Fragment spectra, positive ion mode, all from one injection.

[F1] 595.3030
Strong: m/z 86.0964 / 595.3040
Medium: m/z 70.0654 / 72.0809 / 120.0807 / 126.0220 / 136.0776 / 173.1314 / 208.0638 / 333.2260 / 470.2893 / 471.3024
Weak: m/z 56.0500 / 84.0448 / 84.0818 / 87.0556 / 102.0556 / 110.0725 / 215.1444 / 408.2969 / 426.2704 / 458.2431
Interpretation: By mass alone: 120.0807 C8H10N+, 102.0556 C4H8NO2+, 87.0556 C3H7N2O+, 86.0964 C5H12N+, 84.0818 C5H10N+, 84.0448 C4H6NO+, 72.0809 C4H10N+, 70.0654 C4H8N+, 56.0500 C3H6N+. Formula: undetermined. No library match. Eluted at 170 s.

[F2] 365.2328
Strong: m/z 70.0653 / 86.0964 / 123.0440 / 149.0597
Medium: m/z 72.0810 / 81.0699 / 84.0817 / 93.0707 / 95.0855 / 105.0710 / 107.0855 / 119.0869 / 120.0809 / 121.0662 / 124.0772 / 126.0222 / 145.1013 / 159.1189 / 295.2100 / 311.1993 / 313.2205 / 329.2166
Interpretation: Precursor loses 3 H2O to 311.1993. By mass alone: 145.1013 C11H13+, 120.0809 C8H10N+, 107.0855 C8H11+, 105.0710 C8H9+, 95.0855 C7H11+, 93.0707 C7H9+, 86.0964 C5H12N+, 84.0817 C5H10N+, 81.0699 C6H9+, 72.0810 C4H10N+, 70.0653 C4H8N+. Formula: undetermined. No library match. Eluted at 169 s.

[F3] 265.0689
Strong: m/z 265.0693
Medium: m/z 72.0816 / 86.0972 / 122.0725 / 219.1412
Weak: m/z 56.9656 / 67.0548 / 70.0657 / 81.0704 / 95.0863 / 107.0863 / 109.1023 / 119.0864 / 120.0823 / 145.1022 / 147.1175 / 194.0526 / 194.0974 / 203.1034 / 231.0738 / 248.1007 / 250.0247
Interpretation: Composition C12H10N4NaO2+; not identified further. Another ion of the same compound would help confirm this. Eluted at 169 s.

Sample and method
Organism: Mus musculus
MS platform: Q-Exactive
Study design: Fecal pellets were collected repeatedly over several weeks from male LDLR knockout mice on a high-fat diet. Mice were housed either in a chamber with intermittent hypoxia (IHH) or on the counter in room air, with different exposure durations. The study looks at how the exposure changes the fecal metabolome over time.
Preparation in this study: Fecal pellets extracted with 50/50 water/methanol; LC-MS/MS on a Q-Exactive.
Run details: material: feces; time: collection 8; setting: In chamber; medium: high-fat diet; treatment: intermittent hypoxia (IHH); genotype: LDLR knockout; extract: 50/50 water/methanol; cage: 10; dose: 4 weeks; latitude and longitude as deposited: 32.84 N, 117.26 W
Data set: Mouse Fecal Metabolites
Tags: Mouse, Fecal, Feces
